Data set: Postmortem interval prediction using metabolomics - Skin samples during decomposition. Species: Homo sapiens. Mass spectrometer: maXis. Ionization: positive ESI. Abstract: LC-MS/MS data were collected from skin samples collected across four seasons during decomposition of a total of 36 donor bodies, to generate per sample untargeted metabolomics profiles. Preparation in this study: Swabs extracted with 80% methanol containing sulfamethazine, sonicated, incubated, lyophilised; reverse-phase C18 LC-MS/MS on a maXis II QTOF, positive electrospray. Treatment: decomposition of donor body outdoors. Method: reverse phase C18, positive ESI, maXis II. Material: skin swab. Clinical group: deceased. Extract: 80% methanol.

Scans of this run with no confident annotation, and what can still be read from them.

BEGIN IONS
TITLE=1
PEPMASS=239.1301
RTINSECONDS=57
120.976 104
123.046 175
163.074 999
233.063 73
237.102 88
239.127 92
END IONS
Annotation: C13H19O4+; most likely C13H18O4 as [M+H]+. No structure assigned. Likely class: Benzene and substituted derivatives. A better scan would help confirm this.
Assigned peaks: m/z 123.046 C7H7O2+ | m/z 163.074 C10H11O2+ loss of C3H8O2 | m/z 239.127 C13H19O4+ precursor
Structure candidates for C13H18O4 [M+H]+, most likely first: 0.29 1-(2-hydroxypropoxy)propan-2-yl benzoate, CC(O)COCC(C)OC(=O)c1ccccc1 | 0.10 3-(3-hydroxypropoxy)propyl benzoate, O=C(OCCCOCCCO)c1ccccc1 | 0.05 2-(2-hydroxypropoxy)propyl benzoate, CC(O)COC(C)COC(=O)c1ccccc1 | 0.05 1-(1-hydroxypropan-2-yloxy)propan-2-yl benzoate, CC(CO)OCC(C)OC(=O)c1ccccc1 | 0.03 2-(1-hydroxypropan-2-yloxy)propyl benzoate, CC(CO)OC(C)COC(=O)c1ccccc1 | 0.48 other

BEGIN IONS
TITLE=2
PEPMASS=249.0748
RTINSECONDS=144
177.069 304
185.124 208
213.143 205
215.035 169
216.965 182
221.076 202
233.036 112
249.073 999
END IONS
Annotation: Ion formula probably C11H14NaO5+. This ion alone may not settle the call.

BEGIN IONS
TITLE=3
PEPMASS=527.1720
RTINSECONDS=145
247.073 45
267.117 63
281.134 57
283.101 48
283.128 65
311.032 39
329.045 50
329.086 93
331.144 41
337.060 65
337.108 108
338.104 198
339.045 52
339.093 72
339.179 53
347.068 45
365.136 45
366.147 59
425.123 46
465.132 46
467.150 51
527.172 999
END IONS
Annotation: Ion formula probably C22H32NaO13+. This ion alone may not settle the call.
Assigned peaks: m/z 283.101 C10H19O9+ | m/z 283.128 C16H20NaO3+ | m/z 329.045 C11H14NaO10+ | m/z 467.150 C20H28NaO11+ loss of C2H4O2 | m/z 527.172 C22H32NaO13+ precursor
